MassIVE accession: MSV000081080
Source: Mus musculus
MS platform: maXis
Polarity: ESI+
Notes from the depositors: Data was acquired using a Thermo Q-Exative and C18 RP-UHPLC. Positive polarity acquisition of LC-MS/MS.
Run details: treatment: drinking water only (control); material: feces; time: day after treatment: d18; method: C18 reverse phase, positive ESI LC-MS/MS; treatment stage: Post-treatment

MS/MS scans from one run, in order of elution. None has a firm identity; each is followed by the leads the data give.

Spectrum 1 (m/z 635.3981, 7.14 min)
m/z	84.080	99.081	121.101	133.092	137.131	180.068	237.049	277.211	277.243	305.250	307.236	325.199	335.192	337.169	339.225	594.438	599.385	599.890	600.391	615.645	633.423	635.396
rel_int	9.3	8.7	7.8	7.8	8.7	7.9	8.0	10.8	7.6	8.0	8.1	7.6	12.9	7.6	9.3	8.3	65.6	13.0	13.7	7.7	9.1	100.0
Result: Low-mass fragments fit 121.101 C9H13+, 99.081 C6H11O+, 84.080 C5H10N+. No formula scored well. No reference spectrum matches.

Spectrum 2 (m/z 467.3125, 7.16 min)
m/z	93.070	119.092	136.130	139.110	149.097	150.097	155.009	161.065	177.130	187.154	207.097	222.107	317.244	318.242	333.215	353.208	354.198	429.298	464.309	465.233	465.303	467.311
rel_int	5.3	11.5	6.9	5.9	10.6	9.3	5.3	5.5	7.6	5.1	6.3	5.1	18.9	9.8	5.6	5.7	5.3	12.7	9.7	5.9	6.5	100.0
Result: Low-mass fragments fit 149.097 C10H13O+, 93.070 C7H9+. No formula scored well. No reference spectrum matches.

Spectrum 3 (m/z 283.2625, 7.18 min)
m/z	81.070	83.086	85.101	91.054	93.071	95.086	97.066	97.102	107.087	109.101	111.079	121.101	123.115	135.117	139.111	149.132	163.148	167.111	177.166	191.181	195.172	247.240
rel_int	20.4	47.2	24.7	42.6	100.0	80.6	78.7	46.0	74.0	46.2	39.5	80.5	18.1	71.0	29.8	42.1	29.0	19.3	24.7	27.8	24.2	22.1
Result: Ion C18H35O2+, likely [M+H]+ of C18H34O2; structure open. (p = 0.84).
Peaks: 247.240 C18H31+ loss of 2 H2O; 149.132 C11H17+ loss of C7H18O2; 139.111 C9H15O+ loss of C9H20O; 135.117 C10H15+ loss of C8H20O2; 121.101 C9H13+ loss of C9H22O2; 111.079 C7H11O+ loss of C11H24O; 109.101 C8H13+ loss of C10H22O2; 97.102 C7H13+ loss of C11H22O2; 97.066 C6H9O+ loss of C12H26O; 95.086 C7H11+ loss of C11H24O2; 93.071 C7H9+ loss of C11H26O2; 91.054 C7H7+ loss of C11H28O2; 85.101 C6H13+ loss of C12H22O2; 83.086 C6H11+; 81.070 C6H9+

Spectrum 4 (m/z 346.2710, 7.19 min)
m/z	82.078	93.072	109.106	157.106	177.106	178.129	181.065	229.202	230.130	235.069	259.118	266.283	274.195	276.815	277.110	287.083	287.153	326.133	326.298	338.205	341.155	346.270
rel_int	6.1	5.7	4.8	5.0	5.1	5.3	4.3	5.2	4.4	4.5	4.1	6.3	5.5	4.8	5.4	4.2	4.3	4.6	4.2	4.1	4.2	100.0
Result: Best ion formula, uncertain: C20H37NNaO2+. A better scan would help confirm this.

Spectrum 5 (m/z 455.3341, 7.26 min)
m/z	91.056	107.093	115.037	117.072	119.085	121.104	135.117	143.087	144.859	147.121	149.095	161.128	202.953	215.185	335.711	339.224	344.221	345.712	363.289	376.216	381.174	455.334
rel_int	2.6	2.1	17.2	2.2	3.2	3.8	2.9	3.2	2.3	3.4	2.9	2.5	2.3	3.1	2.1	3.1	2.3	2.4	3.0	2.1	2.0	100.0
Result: Best ion formula, uncertain: C24H48NaO6+. A better scan would help confirm this.

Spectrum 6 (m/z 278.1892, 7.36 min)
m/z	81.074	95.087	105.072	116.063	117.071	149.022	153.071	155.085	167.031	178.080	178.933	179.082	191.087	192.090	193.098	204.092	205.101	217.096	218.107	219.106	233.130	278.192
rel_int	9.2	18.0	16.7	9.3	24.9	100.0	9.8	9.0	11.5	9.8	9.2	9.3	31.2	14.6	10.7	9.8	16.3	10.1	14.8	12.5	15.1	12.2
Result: The ion is C20H24N+. Some main peaks are unassigned, so the spectrum may be mixed.

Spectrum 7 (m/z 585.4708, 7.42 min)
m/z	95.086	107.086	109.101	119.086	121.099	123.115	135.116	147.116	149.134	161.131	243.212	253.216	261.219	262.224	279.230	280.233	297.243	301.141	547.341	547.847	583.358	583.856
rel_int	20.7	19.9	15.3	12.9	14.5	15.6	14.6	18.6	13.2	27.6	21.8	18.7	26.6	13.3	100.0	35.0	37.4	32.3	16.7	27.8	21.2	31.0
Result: Best ion formula, uncertain: C34H65O7+.
Peaks: 297.243 C18H33O3+; 279.230 C18H31O2+; 261.219 C18H29O+; 253.216 C16H29O2+; 243.212 C18H27+; 161.131 C12H17+; 147.116 C11H15+; 135.116 C10H15+; 119.086 C9H11+; 109.101 C8H13+; 107.086 C8H11+; 95.086 C7H11+

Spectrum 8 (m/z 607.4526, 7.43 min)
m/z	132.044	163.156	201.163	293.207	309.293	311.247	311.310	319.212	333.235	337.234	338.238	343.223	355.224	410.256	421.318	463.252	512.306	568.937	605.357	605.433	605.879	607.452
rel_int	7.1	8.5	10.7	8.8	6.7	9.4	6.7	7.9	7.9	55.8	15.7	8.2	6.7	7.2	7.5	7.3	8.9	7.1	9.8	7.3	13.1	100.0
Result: Best ion formula, uncertain: C34H64NaO7+. A better scan would help confirm this.

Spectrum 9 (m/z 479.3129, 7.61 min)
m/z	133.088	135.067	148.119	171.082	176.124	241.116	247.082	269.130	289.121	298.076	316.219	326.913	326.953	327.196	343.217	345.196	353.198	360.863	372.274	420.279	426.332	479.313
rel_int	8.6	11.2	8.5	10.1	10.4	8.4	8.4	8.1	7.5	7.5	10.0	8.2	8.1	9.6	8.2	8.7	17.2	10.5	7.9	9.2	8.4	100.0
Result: Best ion formula, uncertain: C29H44NaO4+. A better scan would help confirm this.

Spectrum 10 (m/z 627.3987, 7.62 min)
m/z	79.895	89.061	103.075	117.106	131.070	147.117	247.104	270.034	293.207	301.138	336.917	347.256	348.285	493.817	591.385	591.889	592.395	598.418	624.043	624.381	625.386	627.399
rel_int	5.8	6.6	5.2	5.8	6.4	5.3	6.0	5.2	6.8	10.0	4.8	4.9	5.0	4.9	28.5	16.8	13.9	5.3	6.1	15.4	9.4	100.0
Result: Low-mass fragments fit 147.117 C11H15+, 89.061 C4H9O2+. Commonly read as 89.061 (polyethylene glycol unit), though other structures fit. No formula scored well. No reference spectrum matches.

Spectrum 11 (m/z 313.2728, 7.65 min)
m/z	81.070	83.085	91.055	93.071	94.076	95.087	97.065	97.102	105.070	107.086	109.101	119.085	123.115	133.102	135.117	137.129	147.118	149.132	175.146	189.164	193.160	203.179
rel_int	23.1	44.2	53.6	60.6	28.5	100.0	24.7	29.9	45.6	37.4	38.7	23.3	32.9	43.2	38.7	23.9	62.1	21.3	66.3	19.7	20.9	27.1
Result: Best ion formula, uncertain: C19H37O3+. (p = 0.63).
Peaks: 149.132 C11H17+ loss of C8H20O3; 135.117 C10H15+ loss of C9H22O3; 133.102 C10H13+ loss of C9H24O3; 119.085 C9H11+ loss of C10H26O3; 109.101 C8H13+; 107.086 C8H11+; 105.070 C8H9+; 97.102 C7H13+; 97.065 C6H9O+; 93.071 C7H9+; 91.055 C7H7+; 83.085 C6H11+; 81.070 C6H9+

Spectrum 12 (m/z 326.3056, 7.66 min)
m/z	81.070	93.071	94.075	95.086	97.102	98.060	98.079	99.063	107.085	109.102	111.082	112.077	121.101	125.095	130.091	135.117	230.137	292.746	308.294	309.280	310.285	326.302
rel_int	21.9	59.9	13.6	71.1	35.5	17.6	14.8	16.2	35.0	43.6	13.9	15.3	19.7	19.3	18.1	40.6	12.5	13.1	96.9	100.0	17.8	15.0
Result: Tentatively the lipid NAE 18:1 (C20H39NO2, [M+H]+). (p = 0.52).
Peaks: 326.302 C20H40NO2+ precursor; 309.280 C20H37O2+ loss of NH3; 308.294 C20H38NO+ loss of H2O; 135.117 C10H15+ loss of C10H25NO2; 125.095 C8H13O+; 121.101 C9H13+; 112.077 C6H10NO+; 109.102 C8H13+; 107.085 C8H11+; 98.060 C5H8NO+; 97.102 C7H13+; 95.086 C7H11+; 81.070 C6H9+

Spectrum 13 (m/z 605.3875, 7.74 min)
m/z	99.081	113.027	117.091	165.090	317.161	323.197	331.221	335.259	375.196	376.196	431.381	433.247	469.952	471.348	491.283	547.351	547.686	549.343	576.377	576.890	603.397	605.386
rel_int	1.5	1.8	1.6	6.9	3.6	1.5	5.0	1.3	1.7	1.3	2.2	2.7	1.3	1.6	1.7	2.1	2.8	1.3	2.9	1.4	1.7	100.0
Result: Low-mass fragments fit 99.081 C6H11O+. No formula scored well. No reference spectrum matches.

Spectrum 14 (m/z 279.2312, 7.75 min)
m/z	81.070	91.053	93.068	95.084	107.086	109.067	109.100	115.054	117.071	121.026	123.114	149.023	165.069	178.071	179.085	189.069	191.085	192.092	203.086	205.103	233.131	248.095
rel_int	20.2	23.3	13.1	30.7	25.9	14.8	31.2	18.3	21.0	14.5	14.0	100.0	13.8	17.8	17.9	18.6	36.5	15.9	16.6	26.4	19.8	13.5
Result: Best ion formula, uncertain: C18H31O2+. Some main peaks are unassigned, so the spectrum may be mixed.

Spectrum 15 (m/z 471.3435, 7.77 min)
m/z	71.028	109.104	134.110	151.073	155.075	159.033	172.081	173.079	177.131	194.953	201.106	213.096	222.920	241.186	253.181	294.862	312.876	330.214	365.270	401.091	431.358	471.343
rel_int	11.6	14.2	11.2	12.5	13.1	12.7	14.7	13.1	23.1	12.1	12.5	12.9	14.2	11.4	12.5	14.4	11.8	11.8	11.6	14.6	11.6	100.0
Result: Best ion formula, uncertain: C30H47O4+. A better scan would help confirm this. Some main peaks are unassigned, so the spectrum may be mixed.

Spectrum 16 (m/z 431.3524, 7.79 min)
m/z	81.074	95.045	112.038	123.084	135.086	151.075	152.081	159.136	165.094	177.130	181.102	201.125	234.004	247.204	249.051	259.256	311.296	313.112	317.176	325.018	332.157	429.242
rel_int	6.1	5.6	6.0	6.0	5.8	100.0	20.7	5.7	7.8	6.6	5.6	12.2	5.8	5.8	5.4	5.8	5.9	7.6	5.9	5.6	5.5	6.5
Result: Best ion formula, uncertain: C28H47O3+. (p = 0.80).
Peaks: 311.296 C20H39O2+ loss of C8H8O; 247.204 C17H27O+ loss of C11H20O2; 151.075 C9H11O2+

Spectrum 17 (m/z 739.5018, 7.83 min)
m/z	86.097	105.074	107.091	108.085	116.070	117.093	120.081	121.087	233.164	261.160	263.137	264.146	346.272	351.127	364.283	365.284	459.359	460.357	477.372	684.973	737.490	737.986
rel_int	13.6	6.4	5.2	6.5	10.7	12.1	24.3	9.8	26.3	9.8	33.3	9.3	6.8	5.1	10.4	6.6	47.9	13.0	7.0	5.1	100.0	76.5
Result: Low-mass fragments fit 120.081 C8H10N+, 116.070 C5H10NO2+, 86.097 C5H12N+. Commonly read as 120.081 (phenylalanine immonium), though other structures fit. No formula scored well. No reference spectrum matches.

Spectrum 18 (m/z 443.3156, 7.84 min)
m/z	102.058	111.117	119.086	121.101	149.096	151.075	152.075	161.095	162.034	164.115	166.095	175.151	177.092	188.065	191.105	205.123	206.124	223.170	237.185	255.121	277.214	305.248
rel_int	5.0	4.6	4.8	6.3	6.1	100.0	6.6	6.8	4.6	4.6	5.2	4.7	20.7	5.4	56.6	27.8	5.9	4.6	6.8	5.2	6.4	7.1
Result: Best ion formula, uncertain: C28H43O4+. (p = 0.80).
Structure candidates for C28H42O4 [M+H]+, most likely first: CC(=CCCC1(C)CCc2c(C)c(O)cc(C)c2O1)CCC=C(C)CCCC(C)C(=O)O 0.21; CC(C)=CC(O)C(O)C(C)=CCCC(C)=CCCC1(C)CCc2cc(O)c(C)c(C)c2O1 0.10; COc1cc(C)c(O)c(CC=C(C)CC(O)C=C(C)CCCC(C)C(=O)CC=C(C)C)c1 0.05; something else 0.64
Peaks: 305.248 C20H33O2+ loss of C8H10O2; 277.214 C18H29O2+ loss of C10H14O2; 237.185 C15H25O2+; 223.170 C14H23O2+; 205.123 C13H17O2+; 191.105 C12H15O2+; 177.092 C11H13O2+; 161.095 C11H13O+; 151.075 C9H11O2+; 149.096 C10H13O+; 121.101 C9H13+; 119.086 C9H11+; 111.117 C8H15+

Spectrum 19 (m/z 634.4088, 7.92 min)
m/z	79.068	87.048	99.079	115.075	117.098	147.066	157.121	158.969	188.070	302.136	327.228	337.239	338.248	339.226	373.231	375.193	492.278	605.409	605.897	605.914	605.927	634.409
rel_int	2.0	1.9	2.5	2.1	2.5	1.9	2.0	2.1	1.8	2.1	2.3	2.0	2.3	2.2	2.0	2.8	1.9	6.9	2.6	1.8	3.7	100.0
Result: No formula scored well. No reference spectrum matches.

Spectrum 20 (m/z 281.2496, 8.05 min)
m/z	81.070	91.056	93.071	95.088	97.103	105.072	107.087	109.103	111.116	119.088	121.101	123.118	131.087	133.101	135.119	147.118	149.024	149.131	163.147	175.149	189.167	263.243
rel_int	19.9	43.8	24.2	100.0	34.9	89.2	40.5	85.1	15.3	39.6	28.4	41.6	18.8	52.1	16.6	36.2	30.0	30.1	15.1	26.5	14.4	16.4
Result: The ion is C18H33O2+. A better scan would help confirm this. Some main peaks are unassigned, so the spectrum may be mixed.

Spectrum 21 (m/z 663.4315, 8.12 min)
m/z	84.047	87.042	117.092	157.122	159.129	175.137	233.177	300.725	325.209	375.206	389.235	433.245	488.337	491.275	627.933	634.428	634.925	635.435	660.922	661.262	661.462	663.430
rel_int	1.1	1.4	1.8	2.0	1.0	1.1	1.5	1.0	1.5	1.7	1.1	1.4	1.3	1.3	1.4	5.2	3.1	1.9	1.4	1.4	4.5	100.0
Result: Mass differences fit CO to 635.435. Low-mass fragments fit 117.092 C6H13O2+. No formula scored well. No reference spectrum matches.

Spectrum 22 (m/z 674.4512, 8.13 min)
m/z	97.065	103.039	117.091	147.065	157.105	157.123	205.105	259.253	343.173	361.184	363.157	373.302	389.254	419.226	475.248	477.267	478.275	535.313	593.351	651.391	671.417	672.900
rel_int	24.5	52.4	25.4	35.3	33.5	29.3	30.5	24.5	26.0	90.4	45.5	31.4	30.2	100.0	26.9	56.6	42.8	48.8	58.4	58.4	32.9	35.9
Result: Low-mass fragments fit 157.123 C9H17O2+, 103.039 C4H7O3+, 97.065 C6H9O+. No formula scored well. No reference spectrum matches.
